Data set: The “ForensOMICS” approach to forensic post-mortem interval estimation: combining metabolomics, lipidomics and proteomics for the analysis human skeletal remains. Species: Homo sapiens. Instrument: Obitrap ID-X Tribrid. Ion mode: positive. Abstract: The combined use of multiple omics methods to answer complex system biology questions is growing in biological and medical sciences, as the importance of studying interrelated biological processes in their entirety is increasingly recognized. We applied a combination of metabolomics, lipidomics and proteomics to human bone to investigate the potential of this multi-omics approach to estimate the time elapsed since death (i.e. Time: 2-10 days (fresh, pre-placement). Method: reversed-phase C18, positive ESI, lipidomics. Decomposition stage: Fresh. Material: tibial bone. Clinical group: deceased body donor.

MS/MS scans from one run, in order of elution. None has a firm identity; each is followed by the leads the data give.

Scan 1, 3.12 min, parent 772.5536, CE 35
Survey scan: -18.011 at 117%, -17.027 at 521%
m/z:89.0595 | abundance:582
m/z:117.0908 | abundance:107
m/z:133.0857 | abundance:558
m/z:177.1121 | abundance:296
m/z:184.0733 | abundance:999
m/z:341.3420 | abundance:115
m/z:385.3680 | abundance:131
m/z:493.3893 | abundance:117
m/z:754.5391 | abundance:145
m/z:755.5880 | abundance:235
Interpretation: Low-mass fragments fit 117.0908 C6H13O2+, 89.0595 C4H9O2+. Possible markers: 89.0595 (polyethylene glycol unit).

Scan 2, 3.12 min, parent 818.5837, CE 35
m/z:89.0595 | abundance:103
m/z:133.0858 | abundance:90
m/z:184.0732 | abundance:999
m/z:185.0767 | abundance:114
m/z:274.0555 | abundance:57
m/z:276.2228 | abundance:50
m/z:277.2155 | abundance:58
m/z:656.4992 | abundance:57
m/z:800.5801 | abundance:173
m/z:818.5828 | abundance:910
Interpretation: Low-mass fragments fit 89.0595 C4H9O2+.

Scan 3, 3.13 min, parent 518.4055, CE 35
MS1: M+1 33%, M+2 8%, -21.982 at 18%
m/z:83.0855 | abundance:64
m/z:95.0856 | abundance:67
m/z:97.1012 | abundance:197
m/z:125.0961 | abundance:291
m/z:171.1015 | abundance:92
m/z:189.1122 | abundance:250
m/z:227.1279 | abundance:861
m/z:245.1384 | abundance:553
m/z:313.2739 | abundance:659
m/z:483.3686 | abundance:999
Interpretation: Tentative composition C28H56NO7+.
Fragment ions: 83.0855 = C6H11+; 95.0856 = C7H11+; 97.1012 = C7H13+; 125.0961 = C8H13O+; 171.1015 = C9H15O3+; 189.1122 = C9H17O4+; 227.1279 = C12H19O4+; 245.1384 = C12H21O5+; 313.2739 = C19H37O3+; 483.3686 = C28H51O6+ (H2O + NH3 lost)

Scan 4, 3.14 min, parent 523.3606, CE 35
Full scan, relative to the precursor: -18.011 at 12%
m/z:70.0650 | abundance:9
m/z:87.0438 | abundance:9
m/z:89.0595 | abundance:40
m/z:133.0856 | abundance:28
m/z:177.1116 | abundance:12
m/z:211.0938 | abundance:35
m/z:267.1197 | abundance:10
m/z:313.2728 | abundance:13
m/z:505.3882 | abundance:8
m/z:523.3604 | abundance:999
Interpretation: Low-mass fragments fit 89.0595 C4H9O2+, 87.0438 C4H7O2+, 70.0650 C4H8N+. Possible markers: 89.0595 (polyethylene glycol unit), 70.0650 (proline immonium).

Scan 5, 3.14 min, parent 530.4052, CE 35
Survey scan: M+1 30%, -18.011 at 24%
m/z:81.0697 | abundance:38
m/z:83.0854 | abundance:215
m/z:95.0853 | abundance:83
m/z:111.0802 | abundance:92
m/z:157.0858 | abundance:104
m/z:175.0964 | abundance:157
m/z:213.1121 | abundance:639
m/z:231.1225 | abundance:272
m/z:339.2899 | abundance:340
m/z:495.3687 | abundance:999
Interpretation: Tentative composition C29H56NO7+.
Fragment ions: 83.0854 = C6H11+; 95.0853 = C7H11+; 111.0802 = C7H11O+; 157.0858 = C8H13O3+; 175.0964 = C8H15O4+; 213.1121 = C11H17O4+; 231.1225 = C11H19O5+; 339.2899 = C21H39O3+; 495.3687 = C29H51O6+ (H2O + NH3 lost)

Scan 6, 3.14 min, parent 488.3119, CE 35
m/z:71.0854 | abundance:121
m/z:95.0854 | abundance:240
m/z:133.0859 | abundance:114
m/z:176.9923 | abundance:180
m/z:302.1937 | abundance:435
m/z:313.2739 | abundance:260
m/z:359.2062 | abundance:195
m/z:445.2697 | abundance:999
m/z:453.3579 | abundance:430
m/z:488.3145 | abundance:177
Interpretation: A weak lead: LPE O-18:1, C23H48NO6P, [M+Na]+. This scan alone may not settle the call. (p = 0.68) The spectrum may be mixed.
Fragment ions: 71.0854 = C5H11+; 95.0854 = C7H11+; 176.9923 = C3H7NaO5P+; 313.2739 = C19H37O3+; 445.2697 = C21H43NaO6P+ (C2H5N lost); 488.3145 = C23H48NNaO6P+ precursor

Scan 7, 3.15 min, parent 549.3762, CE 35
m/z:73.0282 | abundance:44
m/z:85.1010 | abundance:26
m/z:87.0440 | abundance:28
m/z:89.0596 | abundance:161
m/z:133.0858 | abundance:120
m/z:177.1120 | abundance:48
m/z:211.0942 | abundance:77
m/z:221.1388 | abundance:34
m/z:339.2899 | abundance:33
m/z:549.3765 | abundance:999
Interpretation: Tentative composition C30H54NaO7+. The spectrum may be mixed.
Fragment ions: 73.0282 = C3H5O2+; 85.1010 = C6H13+; 87.0440 = C4H7O2+; 211.0942 = C9H16NaO4+; 339.2899 = C21H39O3+; 549.3765 = C30H54NaO7+ precursor

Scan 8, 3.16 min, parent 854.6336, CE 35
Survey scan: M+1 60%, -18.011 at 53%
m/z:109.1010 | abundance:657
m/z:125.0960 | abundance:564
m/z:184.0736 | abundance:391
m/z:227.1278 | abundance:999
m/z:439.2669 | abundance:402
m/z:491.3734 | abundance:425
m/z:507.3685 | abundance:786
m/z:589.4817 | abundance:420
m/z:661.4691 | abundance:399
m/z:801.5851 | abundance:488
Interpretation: Low-mass fragments fit 125.0960 C8H13O+, 109.1010 C8H13+.

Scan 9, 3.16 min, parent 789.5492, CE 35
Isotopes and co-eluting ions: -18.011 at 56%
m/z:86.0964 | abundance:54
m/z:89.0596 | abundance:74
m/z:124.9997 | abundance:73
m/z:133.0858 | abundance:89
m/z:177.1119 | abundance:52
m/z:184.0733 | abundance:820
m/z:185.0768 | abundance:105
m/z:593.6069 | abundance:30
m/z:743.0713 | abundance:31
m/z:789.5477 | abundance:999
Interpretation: Low-mass fragments fit 89.0596 C4H9O2+, 86.0964 C5H12N+.

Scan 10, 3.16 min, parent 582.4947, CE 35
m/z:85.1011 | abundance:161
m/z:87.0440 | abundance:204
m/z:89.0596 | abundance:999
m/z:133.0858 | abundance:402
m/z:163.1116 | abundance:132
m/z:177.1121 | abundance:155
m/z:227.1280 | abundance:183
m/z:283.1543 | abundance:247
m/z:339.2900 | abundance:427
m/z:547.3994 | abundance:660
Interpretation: Likely formula C31H64O8 ([M+NH4]+, ion C31H68NO8+). This scan alone may not settle the call. (p = 0.83) The spectrum may be mixed.
Fragment ions: 85.1011 = C6H13+; 87.0440 = C4H7O2+; 163.1116 = C11H15O+; 227.1280 = C12H19O4+

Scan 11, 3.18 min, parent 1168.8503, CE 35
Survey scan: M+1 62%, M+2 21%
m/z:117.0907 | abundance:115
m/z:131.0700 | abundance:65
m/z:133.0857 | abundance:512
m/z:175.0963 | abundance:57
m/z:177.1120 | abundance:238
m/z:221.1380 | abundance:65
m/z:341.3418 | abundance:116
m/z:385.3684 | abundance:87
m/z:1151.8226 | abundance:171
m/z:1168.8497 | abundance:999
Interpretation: Likely formula C58H118O21 ([M+NH4]+, ion C58H122NO21+). (p = 0.75).
Ranked candidates for C58H118O21 [M+NH4]+: CCCCCCCCCCCCCCCCCCOCCOCCOCCOCCOCCOCCOCCOCCOCCOCCOCCOCCOCCOCCOCCOCCOCCOCCOCCOCCO: 27%; none of these: 73%
Fragment ions: 117.0907 = C6H13O2+; 131.0700 = C6H11O3+; 175.0963 = C8H15O4+; 177.1120 = C8H17O4+; 221.1380 = C10H21O5+; 341.3418 = C22H45O2+; 385.3684 = C24H49O3+; 1151.8226 = C58H119O21+ (NH3 lost); 1168.8497 = C58H122NO21+ precursor

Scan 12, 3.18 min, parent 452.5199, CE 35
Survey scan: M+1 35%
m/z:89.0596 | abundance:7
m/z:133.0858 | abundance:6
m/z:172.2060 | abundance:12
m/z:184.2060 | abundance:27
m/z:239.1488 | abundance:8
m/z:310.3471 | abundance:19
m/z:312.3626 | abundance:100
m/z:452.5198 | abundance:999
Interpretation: [M]+ of C31H66N; a weak lead is tris-decyl(methyl)azanium, CCCCCCCCCC[N+](C)(CCCCCCCCCC)CCCCCCCCCC or something close to it. (p = 0.68).
Ranked candidates for C31H66N [M]+: tris-decyl(methyl)azanium, CCCCCCCCCC[N+](C)(CCCCCCCCCC)CCCCCCCCCC: 68%; none of these: 32%
Fragment ions: 172.2060 = C11H26N+; 184.2060 = C12H26N+; 310.3471 = C21H44N+; 312.3626 = C21H46N+; 452.5198 = C31H66N+ precursor

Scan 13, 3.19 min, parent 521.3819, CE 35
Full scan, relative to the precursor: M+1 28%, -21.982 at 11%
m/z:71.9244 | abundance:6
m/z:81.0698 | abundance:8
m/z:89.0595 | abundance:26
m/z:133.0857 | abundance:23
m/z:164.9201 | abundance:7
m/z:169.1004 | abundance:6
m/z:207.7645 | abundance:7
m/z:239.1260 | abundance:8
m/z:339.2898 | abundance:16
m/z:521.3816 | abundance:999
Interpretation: Tentative composition C29H54NaO6+. This ion alone may not settle the call. (p = 0.74).
Fragment ions: 81.0698 = C6H9+; 169.1004 = C13H13+; 239.1260 = C11H20NaO4+; 339.2898 = C21H39O3+; 521.3816 = C29H54NaO6+ precursor

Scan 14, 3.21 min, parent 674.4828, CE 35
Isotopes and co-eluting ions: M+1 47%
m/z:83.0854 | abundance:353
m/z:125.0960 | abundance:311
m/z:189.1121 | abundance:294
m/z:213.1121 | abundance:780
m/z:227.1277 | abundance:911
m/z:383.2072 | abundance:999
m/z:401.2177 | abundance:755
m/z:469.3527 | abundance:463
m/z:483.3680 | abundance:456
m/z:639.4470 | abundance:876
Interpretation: Ion formula C36H68NO10+; adduct and structure open. (p = 0.99).
Fragment ions: 83.0854 = C6H11+; 125.0960 = C8H13O+; 189.1121 = C9H17O4+; 213.1121 = C11H17O4+; 227.1277 = C12H19O4+; 401.2177 = C20H33O8+; 469.3527 = C27H49O6+; 483.3680 = C28H51O6+; 639.4470 = C36H63O9+ (H2O + NH3 lost)

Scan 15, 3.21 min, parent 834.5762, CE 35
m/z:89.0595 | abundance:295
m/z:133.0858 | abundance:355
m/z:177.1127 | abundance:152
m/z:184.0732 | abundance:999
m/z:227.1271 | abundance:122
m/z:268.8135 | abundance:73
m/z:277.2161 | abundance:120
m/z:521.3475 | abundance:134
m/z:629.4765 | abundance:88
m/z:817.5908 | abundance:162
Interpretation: Low-mass fragments fit 89.0595 C4H9O2+. Possible markers: 89.0595 (polyethylene glycol unit). The spectrum may be mixed.
